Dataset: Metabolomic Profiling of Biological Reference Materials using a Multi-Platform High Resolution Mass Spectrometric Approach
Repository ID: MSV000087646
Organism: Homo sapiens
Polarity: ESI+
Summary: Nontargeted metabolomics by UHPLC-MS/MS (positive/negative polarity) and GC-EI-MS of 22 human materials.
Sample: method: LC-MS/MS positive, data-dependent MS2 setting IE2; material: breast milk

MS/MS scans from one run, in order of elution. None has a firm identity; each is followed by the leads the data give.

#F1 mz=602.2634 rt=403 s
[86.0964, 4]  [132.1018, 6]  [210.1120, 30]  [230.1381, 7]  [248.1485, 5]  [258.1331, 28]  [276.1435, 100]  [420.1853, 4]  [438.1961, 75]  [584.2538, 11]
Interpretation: C24H44NO16+; most likely C24H43NO16 as [M+H]+. No structure assigned. Confidence 0.78.
Peaks: 86.0964 = C5H12N+; 132.1018 = C6H14NO2+; 210.1120 = C11H16NO3+; 230.1381 = C11H20NO4+; 248.1485 = C11H22NO5+; 258.1331 = C12H20NO5+; 276.1435 = C12H22NO6+; 420.1853 = C18H30NO10+; 438.1961 = C18H32NO11+; 584.2538 = C24H42NO15+ loss of H2O

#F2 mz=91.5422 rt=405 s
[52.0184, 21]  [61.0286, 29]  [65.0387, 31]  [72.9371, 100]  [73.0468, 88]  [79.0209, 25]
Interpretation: No annotation.

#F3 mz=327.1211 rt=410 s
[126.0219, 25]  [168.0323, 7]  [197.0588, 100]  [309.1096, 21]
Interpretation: [M+H]+ of C11H22N2O7S, probably CC(C)(CO)C(O)C(=O)NCCC(=O)NCCS(=O)(=O)O. Class: Carboxylic acids and derivatives. Confidence 0.79.
Peaks: 126.0219 = C2H8NO3S+; 168.0323 = C4H10NO4S+; 197.0588 = C5H13N2O4S+
Candidates for C11H22N2O7S [M+H]+, with the chance of each: CC(C)(CO)C(O)C(=O)NCCC(=O)NCCS(=O)(=O)O 0.79; other 0.21

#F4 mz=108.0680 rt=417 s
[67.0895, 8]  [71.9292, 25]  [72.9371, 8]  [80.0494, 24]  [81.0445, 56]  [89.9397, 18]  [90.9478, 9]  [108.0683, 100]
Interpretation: Fragments with one fitting formula: 81.0445 C4H5N2+, 80.0494 C5H6N+.

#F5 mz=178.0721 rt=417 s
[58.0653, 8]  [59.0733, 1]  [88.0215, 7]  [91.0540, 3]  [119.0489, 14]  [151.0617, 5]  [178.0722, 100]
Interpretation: Tentative composition C7H8N5O+. This ion alone may not settle the call.

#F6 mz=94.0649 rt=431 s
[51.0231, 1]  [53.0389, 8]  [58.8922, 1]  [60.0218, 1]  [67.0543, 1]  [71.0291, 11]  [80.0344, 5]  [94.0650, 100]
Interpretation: Tentative composition C6H8N+. Possibly formed in the source.

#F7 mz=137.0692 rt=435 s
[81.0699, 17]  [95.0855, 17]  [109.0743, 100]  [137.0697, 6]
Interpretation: Losses from the precursor: CO to 109.0743. Fragments with one fitting formula: 81.0699 C6H9+.

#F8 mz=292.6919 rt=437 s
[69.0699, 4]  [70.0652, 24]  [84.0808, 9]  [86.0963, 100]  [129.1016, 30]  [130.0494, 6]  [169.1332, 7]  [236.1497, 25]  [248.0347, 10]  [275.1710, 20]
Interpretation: Fragments with one fitting formula: 86.0963 C5H12N+, 84.0808 C5H10N+, 70.0652 C4H8N+.

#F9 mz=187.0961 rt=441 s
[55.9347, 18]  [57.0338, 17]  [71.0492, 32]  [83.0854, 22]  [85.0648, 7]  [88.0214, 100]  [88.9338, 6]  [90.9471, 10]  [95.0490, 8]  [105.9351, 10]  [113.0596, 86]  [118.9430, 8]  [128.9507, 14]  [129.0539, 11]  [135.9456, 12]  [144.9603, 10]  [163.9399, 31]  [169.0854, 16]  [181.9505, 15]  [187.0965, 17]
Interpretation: Tentative composition C9H15O4+.

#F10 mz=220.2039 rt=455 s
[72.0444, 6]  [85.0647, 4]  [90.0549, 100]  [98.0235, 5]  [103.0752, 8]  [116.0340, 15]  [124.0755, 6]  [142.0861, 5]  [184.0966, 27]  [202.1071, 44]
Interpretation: Not annotated.

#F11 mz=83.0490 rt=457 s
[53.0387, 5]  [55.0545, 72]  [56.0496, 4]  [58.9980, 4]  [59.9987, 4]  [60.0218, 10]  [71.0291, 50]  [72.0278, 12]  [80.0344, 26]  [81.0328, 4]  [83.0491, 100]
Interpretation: Composition C5H7O+; not identified further.

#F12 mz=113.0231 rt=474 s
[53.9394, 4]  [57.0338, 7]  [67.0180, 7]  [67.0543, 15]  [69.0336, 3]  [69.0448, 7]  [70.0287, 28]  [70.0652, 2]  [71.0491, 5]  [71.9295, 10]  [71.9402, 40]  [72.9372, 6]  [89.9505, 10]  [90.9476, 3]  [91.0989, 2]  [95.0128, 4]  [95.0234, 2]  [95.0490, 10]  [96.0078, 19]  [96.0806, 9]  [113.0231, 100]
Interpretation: C5H5O3+; most likely C5H4O3 as [M+H]+. No structure assigned.

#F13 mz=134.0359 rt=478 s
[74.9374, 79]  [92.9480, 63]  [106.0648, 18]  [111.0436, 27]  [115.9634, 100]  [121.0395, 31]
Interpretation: No annotation.

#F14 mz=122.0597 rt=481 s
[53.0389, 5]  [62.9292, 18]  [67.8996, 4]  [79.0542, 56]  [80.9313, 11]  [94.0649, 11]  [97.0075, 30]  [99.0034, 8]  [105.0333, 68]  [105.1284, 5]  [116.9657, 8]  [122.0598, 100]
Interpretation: Tentatively Benzamide, NC(=O)c1ccccc1 or a related isomer (C7H7NO, [M+H]+). Class: Benzene and substituted derivatives. Confidence 0.65.
Peaks: 53.0389 = C4H5+ loss of C3H3NO; 79.0542 = C6H7+ loss of HNCO; 94.0649 = C6H8N+ loss of CO; 105.0333 = C7H5O+ loss of NH3; 122.0598 = C7H8NO+ (precursor)
Candidates for C7H7NO [M+H]+, with the chance of each: Benzamide, NC(=O)c1ccccc1 0.32; 4-azatricyclo[3.3.0.02,8]oct-6-en-3-one, O=C1NC2C=CC3C1C23 0.17; 2-azabicyclo[2.2.2]octa-5,7-dien-3-one, O=C1NC2C=CC1C=C2 0.07; 5-isocyanatocyclohexa-1,3-diene, O=C=NC1C=CC=CC1 0.03; other 0.41

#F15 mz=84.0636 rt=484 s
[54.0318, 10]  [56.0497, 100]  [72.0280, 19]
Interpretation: C4H7N2+; most likely C4H6N2 as [M+H]+. No structure assigned. Class: Azoles. What was isolated is the M+1 isotope of that ion. Confidence 0.92.

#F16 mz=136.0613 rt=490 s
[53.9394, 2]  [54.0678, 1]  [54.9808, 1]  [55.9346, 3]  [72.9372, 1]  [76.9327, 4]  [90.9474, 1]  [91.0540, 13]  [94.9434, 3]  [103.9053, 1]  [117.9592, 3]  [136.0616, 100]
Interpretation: Composition C5H6N5+; not identified further. A better scan would help confirm this.

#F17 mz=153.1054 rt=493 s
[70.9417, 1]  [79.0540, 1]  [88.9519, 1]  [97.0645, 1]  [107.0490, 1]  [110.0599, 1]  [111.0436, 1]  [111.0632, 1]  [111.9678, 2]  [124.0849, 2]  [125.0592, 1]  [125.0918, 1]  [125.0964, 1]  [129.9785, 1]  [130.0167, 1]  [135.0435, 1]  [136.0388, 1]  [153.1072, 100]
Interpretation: Not annotated.

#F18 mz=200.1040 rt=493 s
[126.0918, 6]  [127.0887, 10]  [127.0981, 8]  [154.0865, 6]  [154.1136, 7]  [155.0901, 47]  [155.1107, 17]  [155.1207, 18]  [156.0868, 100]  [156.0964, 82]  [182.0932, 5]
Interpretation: Fragments with one fitting formula: 154.0865 C8H12NO2+, 126.0918 C7H12NO+.

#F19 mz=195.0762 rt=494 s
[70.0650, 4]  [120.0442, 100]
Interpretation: [M+H]+ of C9H10N2O3; best candidate, uncertain: 4-Aminohippuric acid, Nc1ccc(C(=O)NCC(=O)O)cc1. Confidence 0.55.
Peaks: 70.0650 = C4H8N+; 120.0442 = C7H6NO+ loss of C2H5NO2
Candidates for C9H10N2O3 [M+H]+, with the chance of each: 4-Aminohippuric acid, Nc1ccc(C(=O)NCC(=O)O)cc1 0.55; 4-pyridylacetylglycine, O=C(O)CNC(=O)Cc1ccncc1 0.09; other 0.36

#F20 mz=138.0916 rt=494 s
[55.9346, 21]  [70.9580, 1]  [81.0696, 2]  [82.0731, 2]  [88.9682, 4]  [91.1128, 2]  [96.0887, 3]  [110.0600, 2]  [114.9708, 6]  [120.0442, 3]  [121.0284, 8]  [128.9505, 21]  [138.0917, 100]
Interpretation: Reads as inorganic or metal-containing ion. Confidence 0.80.

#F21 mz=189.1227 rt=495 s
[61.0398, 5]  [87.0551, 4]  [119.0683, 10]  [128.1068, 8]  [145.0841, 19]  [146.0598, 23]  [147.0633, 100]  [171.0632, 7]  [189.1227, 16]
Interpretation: Reads as siloxane background ion. Confidence 0.95.

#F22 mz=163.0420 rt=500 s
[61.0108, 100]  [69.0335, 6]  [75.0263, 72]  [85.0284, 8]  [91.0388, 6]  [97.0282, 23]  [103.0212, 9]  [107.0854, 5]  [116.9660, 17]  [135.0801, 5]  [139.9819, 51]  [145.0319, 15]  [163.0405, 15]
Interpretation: [M+H]+ of C6H10O3S; best candidate, uncertain: 5-methylsulfanyl-3-oxopentanoic acid, CSCCC(=O)CC(=O)O. Confidence 0.53.
Peaks: 61.0108 = C2H5S+; 69.0335 = C4H5O+ loss of C2H6O2S; 75.0263 = C3H7S+ loss of C3H4O3; 85.0284 = C4H5O2+ loss of C2H6OS; 91.0388 = C3H7O3+ loss of C3H4S; 97.0282 = C5H5O2+ loss of CH6OS; 103.0212 = C4H7OS+ loss of C2H4O2; 145.0319 = C6H9O2S+ loss of H2O; 163.0405 = C6H11O3S+ (precursor)
Candidates for C6H10O3S [M+H]+, with the chance of each: 5-methylsulfanyl-3-oxopentanoic acid, CSCCC(=O)CC(=O)O 0.53; other 0.47
